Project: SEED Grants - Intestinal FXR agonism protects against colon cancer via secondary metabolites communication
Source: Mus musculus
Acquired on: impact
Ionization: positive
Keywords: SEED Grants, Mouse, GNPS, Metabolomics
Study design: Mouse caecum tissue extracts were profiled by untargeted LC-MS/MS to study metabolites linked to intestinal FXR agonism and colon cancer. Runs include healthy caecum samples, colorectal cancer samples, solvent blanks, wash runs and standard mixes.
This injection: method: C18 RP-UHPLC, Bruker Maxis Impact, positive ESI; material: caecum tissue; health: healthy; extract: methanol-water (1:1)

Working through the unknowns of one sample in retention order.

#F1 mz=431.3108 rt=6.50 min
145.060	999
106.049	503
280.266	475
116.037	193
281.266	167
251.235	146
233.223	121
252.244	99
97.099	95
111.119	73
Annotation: Ion C22H43N2O6+, likely [M+H]+ of C22H42N2O6; structure open. Likely class: Carboxylic acids and derivatives. This scan alone may not settle the call.
Peak formulas, by exact mass: 106.049 C3H8NO3+; 116.037 C7H4N2+•; 145.060 C5H9N2O3+
Structure candidates for C22H42N2O6 [M+H]+, most likely first: N-3-hydroxy-13-methyl-hexadecanoyl glycyl-serine, CC(C)CCCCCCCCCCCC(O)CC(=O)NCC(=O)NC(CO)C(=O)O 27%; CCCCCCCCCCCCCCC(O)CC(=O)NCC(=O)NC(CO)C(=O)O (in silico) 4%; other 69%

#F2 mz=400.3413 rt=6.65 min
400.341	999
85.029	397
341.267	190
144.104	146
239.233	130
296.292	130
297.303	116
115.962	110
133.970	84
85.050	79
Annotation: Composition C23H46NO4+; not identified further.

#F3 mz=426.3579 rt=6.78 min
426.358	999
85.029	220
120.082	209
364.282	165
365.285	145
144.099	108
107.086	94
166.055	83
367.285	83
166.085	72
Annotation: Composition C25H48NO4+; not identified further. This scan alone may not settle the call.

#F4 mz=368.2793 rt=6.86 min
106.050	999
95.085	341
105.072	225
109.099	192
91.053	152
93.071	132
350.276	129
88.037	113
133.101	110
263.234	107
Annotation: Composition C21H38NO4+; not identified further. This scan alone may not settle the call.
Peak formulas, by exact mass: 95.085 C7H11+; 106.050 C3H8NO3+; 133.101 C10H13+

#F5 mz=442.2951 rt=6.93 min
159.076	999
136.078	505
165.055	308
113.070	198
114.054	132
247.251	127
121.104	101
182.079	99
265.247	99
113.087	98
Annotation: Ion C27H40NO4+, likely [M+H]+ of C27H39NO4; structure open. Much of the strong signal is not assigned to this ion.

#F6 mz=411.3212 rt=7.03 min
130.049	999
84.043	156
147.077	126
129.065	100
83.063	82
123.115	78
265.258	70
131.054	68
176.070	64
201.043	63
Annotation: A weak lead: FA 18:1 amide of glutamine, C23H42N2O4, [M+H]+.
Peak formulas, by exact mass: 129.065 C5H9N2O2+; 130.049 C5H8NO3+; 176.070 C10H10NO2+

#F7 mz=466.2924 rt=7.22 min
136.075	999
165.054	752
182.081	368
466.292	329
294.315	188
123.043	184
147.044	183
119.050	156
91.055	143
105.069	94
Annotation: Probably FA 20:5 amide of tyrosine, C29H39NO4, as [M+H]+.
Peak formulas, by exact mass: 91.055 C7H7+; 105.069 C8H9+; 119.050 C8H7O+; 123.043 C7H7O2+; 136.075 C8H10NO+; 147.044 C9H7O2+; 165.054 C9H9O3+; 182.081 C9H12NO3+; 466.292 precursor

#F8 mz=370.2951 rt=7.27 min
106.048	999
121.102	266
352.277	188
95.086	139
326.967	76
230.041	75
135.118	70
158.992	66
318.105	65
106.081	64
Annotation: Composition C21H40NO4+; not identified further. Much of the strong signal is not assigned to this ion.

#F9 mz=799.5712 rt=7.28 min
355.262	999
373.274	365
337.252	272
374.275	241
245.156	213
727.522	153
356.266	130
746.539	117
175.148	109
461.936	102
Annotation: Tentatively CC(CCC(=O)OC1CCC2(C)C(C1)CC(O)C1C2CC(O)C2(C)C(C(C)CCC(=O)O)CCC12)C1CCC2C3C(O)CC4CC(O)CCC4(C)C3CC(O)C12C or a related isomer (C48H78O9, [M+H]+).
Peak formulas, by exact mass: 175.148 C13H19+; 337.252 C24H33O+; 355.262 C24H35O2+; 373.274 C24H37O3+
Structure candidates for C48H78O9 [M+H]+, most likely first: CC(CCC(=O)OC1CCC2(C)C(C1)CC(O)C1C2CC(O)C2(C)C(C(C)CCC(=O)O)CCC12)C1CCC2C3C(O)CC4CC(O)CCC4(C)C3CC(O)C12C 21%; other 79%

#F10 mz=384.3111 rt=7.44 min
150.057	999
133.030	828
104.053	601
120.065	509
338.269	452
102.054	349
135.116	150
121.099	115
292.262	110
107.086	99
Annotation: Composition C22H42NO4+; not identified further. This scan alone may not settle the call. Much of the strong signal is not assigned to this ion.

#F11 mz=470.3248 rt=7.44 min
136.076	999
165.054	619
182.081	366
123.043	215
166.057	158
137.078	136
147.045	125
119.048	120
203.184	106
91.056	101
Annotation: Ion C29H44NO4+, likely [M+H]+ of C29H43NO4; structure open. Likely class: Carboxylic acids and derivatives. This scan alone may not settle the call.
Peak formulas, by exact mass: 119.048 C8H7O+; 123.043 C7H7O2+; 136.076 C8H10NO+; 165.054 C9H9O3+; 182.081 C9H12NO3+

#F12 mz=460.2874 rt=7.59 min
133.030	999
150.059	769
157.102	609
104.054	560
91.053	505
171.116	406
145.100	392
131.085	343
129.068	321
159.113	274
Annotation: A weak lead: FA 22:6 amide of methionine, C27H41NO3S, [M+H]+.
Peak formulas, by exact mass: 131.085 C10H11+; 145.100 C11H13+; 150.059 C5H12NO2S+; 171.116 C13H15+

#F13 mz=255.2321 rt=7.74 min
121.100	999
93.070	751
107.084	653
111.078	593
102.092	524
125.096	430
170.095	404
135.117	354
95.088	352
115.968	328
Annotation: Best ion formula, uncertain: C16H31O2+. Much of the strong signal is not assigned to this ion.

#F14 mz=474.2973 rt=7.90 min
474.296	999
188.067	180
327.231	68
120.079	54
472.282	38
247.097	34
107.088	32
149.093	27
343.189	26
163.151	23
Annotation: Probably FA 20:4 amide of phenylalanine, C29H41NO3, as [M+Na]+. This ion alone may not settle the call.
Peak formulas, by exact mass: 149.093 C8H14NaO+; 188.067 C9H11NNaO2+; 247.097 C15H14NNaO+•; 327.231 C22H31O2+; 343.189 C22H26NNaO+•; 474.296 precursor

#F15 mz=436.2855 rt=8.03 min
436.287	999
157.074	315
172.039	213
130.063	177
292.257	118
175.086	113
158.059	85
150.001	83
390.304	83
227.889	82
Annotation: Best ion formula, uncertain: C23H43NNaO3S+. This scan alone may not settle the call.

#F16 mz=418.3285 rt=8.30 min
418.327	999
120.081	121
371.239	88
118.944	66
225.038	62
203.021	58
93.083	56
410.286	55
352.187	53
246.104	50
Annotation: Composition C24H45NNaO3+; not identified further. This ion alone may not settle the call.

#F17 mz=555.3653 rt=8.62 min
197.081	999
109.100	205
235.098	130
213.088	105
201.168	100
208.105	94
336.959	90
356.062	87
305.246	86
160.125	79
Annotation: Best ion formula, uncertain: C34H51O6+. This scan alone may not settle the call.
Peak formulas, by exact mass: 109.100 C8H13+; 197.081 C10H13O4+; 305.246 C20H33O2+

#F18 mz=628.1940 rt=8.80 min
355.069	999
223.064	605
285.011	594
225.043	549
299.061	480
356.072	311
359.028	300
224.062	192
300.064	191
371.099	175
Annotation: Likely siloxane background ion.

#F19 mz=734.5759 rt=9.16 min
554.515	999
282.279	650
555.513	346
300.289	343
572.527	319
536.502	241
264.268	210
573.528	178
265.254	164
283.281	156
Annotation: Composition C40H80NO10+; not identified further.

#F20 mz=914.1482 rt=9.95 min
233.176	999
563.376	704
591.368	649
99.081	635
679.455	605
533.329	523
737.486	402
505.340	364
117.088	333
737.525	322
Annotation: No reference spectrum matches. Formula: undetermined. Fragments with one fitting formula: 99.081 C6H11O+.

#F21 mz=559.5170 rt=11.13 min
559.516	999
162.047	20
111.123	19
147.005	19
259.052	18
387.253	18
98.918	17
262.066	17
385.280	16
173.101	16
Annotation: Best ion formula, uncertain: C34H68N2NaO2+. This ion alone may not settle the call.

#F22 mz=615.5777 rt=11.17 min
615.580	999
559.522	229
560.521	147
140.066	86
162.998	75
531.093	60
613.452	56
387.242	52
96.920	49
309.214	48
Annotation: Composition C38H76N2NaO2+; not identified further. This ion alone may not settle the call.
